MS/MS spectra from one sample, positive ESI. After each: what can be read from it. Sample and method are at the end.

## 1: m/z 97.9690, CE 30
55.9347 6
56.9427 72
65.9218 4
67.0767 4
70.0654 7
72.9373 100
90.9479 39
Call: Reads as inorganic or metal-containing ion. (p = 0.80). It comes off at 11.2 min.

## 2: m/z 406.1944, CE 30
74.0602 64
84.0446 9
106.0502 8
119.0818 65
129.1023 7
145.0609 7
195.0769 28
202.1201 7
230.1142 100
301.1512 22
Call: Tentative composition C15H28N5O8+. (p = 0.80). It comes off at 9.6 min.
Chance of each structure for C15H27N5O8 [M+H]+: CC(O)C(N)C(=O)NC(CCC(N)=O)C(=O)NC(C(=O)NCC(=O)O)C(C)O (in silico) 5%; CC(NC(=O)C(CCC(N)=O)NC(=O)C(N)C(C)O)C(=O)NC(CO)C(=O)O (in silico) 5%; not listed 90%
Peak assignments: 74.0602 C3H8NO+; 84.0446 C4H6NO+; 106.0502 C3H8NO3+; 119.0818 C4H11N2O2+; 129.1023 C6H13N2O+; 145.0609 C5H9N2O3+; 195.0769 C9H11N2O3+; 230.1142 C9H16N3O4+; 301.1512 C12H21N4O5+

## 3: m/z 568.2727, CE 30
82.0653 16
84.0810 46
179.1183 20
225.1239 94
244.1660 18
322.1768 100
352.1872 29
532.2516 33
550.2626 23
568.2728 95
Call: Precursor loses H2O to 550.2626, 2 H2O to 532.2516, C12H20O10 to 244.1660. Small ions: 84.0810 C5H10N+, 82.0653 C5H8N+. Commonly read as 84.0810 (lysine or pipecolate immonium), though other structures fit. It comes off at 10.2 min.

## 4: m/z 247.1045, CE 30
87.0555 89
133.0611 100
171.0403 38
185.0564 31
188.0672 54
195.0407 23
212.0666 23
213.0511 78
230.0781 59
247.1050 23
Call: [M+H]+ of C8H14N4O5; a weak lead is Asparaginyl-asparagine, NC(=O)CC(N)C(=O)NC(CC(N)=O)C(=O)O or something close to it. (p = 0.69). It comes off at 9.7 min.
Chance of each structure for C8H14N4O5 [M+H]+: Asparaginyl-asparagine, NC(=O)CC(N)C(=O)NC(CC(N)=O)C(=O)O 69%; not listed 31%
Peak assignments: 87.0555 C3H7N2O+; 133.0611 C4H9N2O3+; 171.0403 C6H7N2O4+ loss of C2H8N2O; 185.0564 C7H9N2O4+ loss of CH6N2O; 188.0672 C6H10N3O4+ loss of C2H5NO; 212.0666 C8H10N3O4+ loss of H2O + NH3; 230.0781 C8H12N3O5+ loss of NH3; 247.1050 C8H15N4O5+ precursor

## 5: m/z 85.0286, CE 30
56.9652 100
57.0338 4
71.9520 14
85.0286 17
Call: C4H5O2+; most likely C4H4O2 as [M+H]+. No structure assigned. Some main peaks are unassigned, so the spectrum may be mixed. The spectrum may be mixed. It comes off at 10.5 min.

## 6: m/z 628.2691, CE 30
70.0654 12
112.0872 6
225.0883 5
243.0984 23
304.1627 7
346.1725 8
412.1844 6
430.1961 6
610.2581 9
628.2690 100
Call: Precursor loses H2O to 610.2581, C12H20O10 to 304.1627. Small ions: 112.0872 C5H10N3+, 70.0654 C4H8N+. Commonly read as 70.0654 (proline immonium), though other structures fit. It comes off at 10.3 min.

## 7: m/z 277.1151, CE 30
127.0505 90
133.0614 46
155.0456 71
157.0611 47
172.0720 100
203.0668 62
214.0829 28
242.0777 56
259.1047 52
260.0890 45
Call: Likely Gly-Asn-Ser, NCC(=O)NC(CC(N)=O)C(=O)NC(CO)C(=O)O or a close isomer (C9H16N4O6, [M+H]+). (p = 0.74). It comes off at 9.7 min.
Chance of each structure for C9H16N4O6 [M+H]+: Gly-Asn-Ser, NCC(=O)NC(CC(N)=O)C(=O)NC(CO)C(=O)O 74%; not listed 26%
Peak assignments: 127.0505 C5H7N2O2+; 133.0614 C4H9N2O3+; 155.0456 C6H7N2O3+; 157.0611 C6H9N2O3+; 172.0720 C6H10N3O3+; 203.0668 C7H11N2O5+ loss of C2H6N2O; 214.0829 C8H12N3O4+ loss of CH5NO2; 242.0777 C9H12N3O5+ loss of H2O + NH3; 259.1047 C9H15N4O5+ loss of H2O; 260.0890 C9H14N3O6+ loss of NH3

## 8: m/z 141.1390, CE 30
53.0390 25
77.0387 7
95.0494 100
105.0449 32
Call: C8H17N2+; most likely C8H16N2 as [M+H]+. No structure assigned. Some main peaks are unassigned, so the spectrum may be mixed. The spectrum may be mixed. It comes off at 13.8 min.

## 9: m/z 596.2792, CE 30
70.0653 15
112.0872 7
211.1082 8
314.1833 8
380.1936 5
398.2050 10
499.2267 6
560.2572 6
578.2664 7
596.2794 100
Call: C23H42N5O13+; most likely C23H41N5O13 as [M+H]+. No structure assigned. (p = 0.77). It comes off at 10.1 min.
Peak assignments: 70.0653 C4H8N+; 112.0872 C5H10N3+; 211.1082 C10H15N2O3+; 314.1833 C13H24N5O4+; 398.2050 C17H28N5O6+; 499.2267 C18H35N4O12+ loss of C5H7NO; 560.2572 C23H38N5O11+ loss of 2 H2O; 596.2794 C23H42N5O13+ precursor

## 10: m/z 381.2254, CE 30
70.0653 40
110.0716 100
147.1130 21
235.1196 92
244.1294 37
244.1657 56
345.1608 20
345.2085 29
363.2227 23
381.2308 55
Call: Small ions: 147.1130 C6H15N2O2+, 110.0716 C5H8N3+, 70.0653 C4H8N+. Commonly read as 110.0716 (histidine immonium), 70.0653 (proline immonium), though other structures fit. Formula candidates: C17H29N6O4+ (75% of fragment height). It comes off at 10.0 min.

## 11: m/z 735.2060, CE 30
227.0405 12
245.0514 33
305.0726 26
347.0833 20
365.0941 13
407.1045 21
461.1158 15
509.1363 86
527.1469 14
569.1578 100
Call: Formula candidates: C34H40O16P+ (100% of fragment height); C39H36NaO13+ (94% of fragment height). It comes off at 10.1 min.

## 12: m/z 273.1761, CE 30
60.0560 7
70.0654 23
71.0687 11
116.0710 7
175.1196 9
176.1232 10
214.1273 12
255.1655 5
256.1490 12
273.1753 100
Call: Ion formula C11H22N5O3+; adduct and structure open. What was isolated is the M+1 isotope of that ion. It comes off at 9.6 min.

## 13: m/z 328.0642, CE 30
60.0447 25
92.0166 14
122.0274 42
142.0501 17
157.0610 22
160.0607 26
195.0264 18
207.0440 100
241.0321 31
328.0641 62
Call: Tentative composition C9H18N3O6S2+. Class: Carboxylic acids and derivatives. (p = 0.55). It comes off at 10.2 min.
Chance of each structure for C9H17N3O6S2 [M+H]+: NC(CSSCC(N)C(=O)NC(CO)C(=O)O)C(=O)O (in silico) 10%; NC(CSSCC(NC(=O)C(N)CO)C(=O)O)C(=O)O (in silico) 3%; not listed 87%
Peak assignments: 60.0447 C2H6NO+; 92.0166 C2H6NOS+; 122.0274 C3H8NO2S+; 142.0501 C6H8NO3+; 157.0610 C6H9N2O3+; 160.0607 C6H10NO4+; 195.0264 C5H11N2O2S2+; 207.0440 C6H11N2O4S+; 241.0321 C6H13N2O4S2+ loss of C3H5NO2; 328.0641 C9H18N3O6S2+ precursor

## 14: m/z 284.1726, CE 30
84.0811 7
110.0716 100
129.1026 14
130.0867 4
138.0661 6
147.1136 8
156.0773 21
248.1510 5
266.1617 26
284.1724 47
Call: [M+H]+ of C12H21N5O3; a weak lead is Histidinyl-Lysine, NCCCCC(NC(=O)C(N)Cc1c[nH]cn1)C(=O)O or something close to it. Class: Carboxylic acids and derivatives. (p = 0.54). It comes off at 10.2 min.
Chance of each structure for C12H21N5O3 [M+H]+: Histidinyl-Lysine, NCCCCC(NC(=O)C(N)Cc1c[nH]cn1)C(=O)O 54%; not listed 46%
Peak assignments: 84.0811 C5H10N+; 110.0716 C5H8N3+; 129.1026 C6H13N2O+; 130.0867 C6H12NO2+; 138.0661 C6H8N3O+; 147.1136 C6H15N2O2+; 156.0773 C6H10N3O2+; 248.1510 C12H18N5O+ loss of 2 H2O; 266.1617 C12H20N5O2+ loss of H2O; 284.1724 C12H22N5O3+ precursor

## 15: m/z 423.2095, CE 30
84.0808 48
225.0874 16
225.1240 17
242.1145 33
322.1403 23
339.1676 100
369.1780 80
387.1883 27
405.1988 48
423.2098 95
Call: C16H31N4O9+; most likely C16H30N4O9 as [M+H]+. No structure assigned. (p = 0.87). It comes off at 10.3 min.
Chance of each structure for C16H30N4O9 [M+H]+: NC(=O)CC(NC(=O)C(N)CCCCNCC(=O)C(O)C(O)C(O)CO)C(=O)O (in silico) 17%; not listed 83%
Peak assignments: 84.0808 C5H10N+; 225.0874 C10H13N2O4+; 225.1240 C11H17N2O3+; 242.1145 C10H16N3O4+; 322.1403 C15H20N3O5+; 339.1676 C15H23N4O5+ loss of CH8O4; 369.1780 C16H25N4O6+ loss of 3 H2O; 387.1883 C16H27N4O7+ loss of 2 H2O; 405.1988 C16H29N4O8+ loss of H2O; 423.2098 C16H31N4O9+ precursor

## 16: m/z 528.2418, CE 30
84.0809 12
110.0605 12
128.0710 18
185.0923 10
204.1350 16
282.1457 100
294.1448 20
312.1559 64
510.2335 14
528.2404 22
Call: Precursor loses C12H20O10 to 204.1350. Small ions: 128.0710 C6H10NO2+, 110.0605 C6H8NO+, 84.0809 C5H10N+. It comes off at 10.4 min.

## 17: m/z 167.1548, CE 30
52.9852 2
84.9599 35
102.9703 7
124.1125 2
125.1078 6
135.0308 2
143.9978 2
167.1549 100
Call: Ion formula C10H19N2+; adduct and structure open. Another ion of the same compound would help confirm this. The spectrum may be mixed. It comes off at 11.6 min.

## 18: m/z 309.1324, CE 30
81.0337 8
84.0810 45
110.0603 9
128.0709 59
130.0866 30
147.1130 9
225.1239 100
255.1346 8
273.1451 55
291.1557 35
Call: Small ions: 147.1130 C6H15N2O2+, 130.0866 C6H12NO2+, 128.0709 C6H10NO2+, 110.0603 C6H8NO+, 84.0810 C5H10N+, 81.0337 C5H5O+. Commonly read as 84.0810 (lysine or pipecolate immonium), though other structures fit. The spectrum may be mixed. It comes off at 10.1 min.

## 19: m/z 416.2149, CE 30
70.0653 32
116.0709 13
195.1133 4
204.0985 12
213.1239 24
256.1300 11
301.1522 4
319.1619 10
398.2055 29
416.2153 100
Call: C17H30N5O7+; most likely C17H29N5O7 as [M+H]+. No structure assigned. Class: Carboxylic acids and derivatives. (p = 0.76). It comes off at 9.8 min.
Peak assignments: 70.0653 C4H8N+; 116.0709 C5H10NO2+; 195.1133 C10H15N2O2+; 204.0985 C7H14N3O4+; 213.1239 C10H17N2O3+; 256.1300 C11H18N3O4+; 301.1522 C12H21N4O5+; 319.1619 C12H23N4O6+ loss of C5H7NO; 398.2055 C17H28N5O6+ loss of H2O; 416.2153 C17H30N5O7+ precursor

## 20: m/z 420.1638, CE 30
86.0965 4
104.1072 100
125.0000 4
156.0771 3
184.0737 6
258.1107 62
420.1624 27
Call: Precursor loses C6H10O5 to 258.1107. Small ions: 104.1072 C5H14NO+. Commonly read as 104.1072 (choline), though other structures fit. It comes off at 9.5 min.

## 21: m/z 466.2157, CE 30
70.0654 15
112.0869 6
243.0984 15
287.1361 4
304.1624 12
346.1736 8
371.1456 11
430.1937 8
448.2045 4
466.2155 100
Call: C17H32N5O10+; most likely C17H31N5O10 as [M+H]+. No structure assigned. (p = 0.88). It comes off at 10.0 min.
Chance of each structure for C17H31N5O10 [M+H]+: N=C(N)NCCCC(NCC(=O)C(O)C(O)C(O)CO)C(=O)NC(CCC(=O)O)C(=O)O (in silico) 10%; NC(N)=NCCCC(NCC1(O)OCC(O)C(O)C1O)C(=O)NC(CCC(=O)O)C(=O)O (in silico) 7%; not listed 83%
Peak assignments: 70.0654 C4H8N+; 112.0869 C5H10N3+; 243.0984 C10H15N2O5+; 287.1361 C11H19N4O5+; 304.1624 C11H22N5O5+; 346.1736 C13H24N5O6+; 371.1456 C16H23N2O8+ loss of CH9N3O2; 430.1937 C17H28N5O8+ loss of 2 H2O; 448.2045 C17H30N5O9+ loss of H2O; 466.2155 C17H32N5O10+ precursor

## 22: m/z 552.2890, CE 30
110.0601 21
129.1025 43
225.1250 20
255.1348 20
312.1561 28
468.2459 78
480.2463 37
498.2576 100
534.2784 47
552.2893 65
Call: Tentative composition C22H42N5O11+. (p = 0.79). It comes off at 10.0 min.
Peak assignments: 110.0601 C6H8NO+; 129.1025 C6H13N2O+; 255.1348 C12H19N2O4+; 312.1561 C14H22N3O5+; 498.2576 C22H36N5O8+ loss of 3 H2O; 534.2784 C22H40N5O10+ loss of H2O; 552.2893 C22H42N5O11+ precursor

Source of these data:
Source: Homo sapiens
MS platform: Thermo Q Exactive Plus Orbitrap
Material: jejunum lumen supernatant
Method: HILIC, positive mode
Time: time point 11
This injection: factor: Time point 11
Data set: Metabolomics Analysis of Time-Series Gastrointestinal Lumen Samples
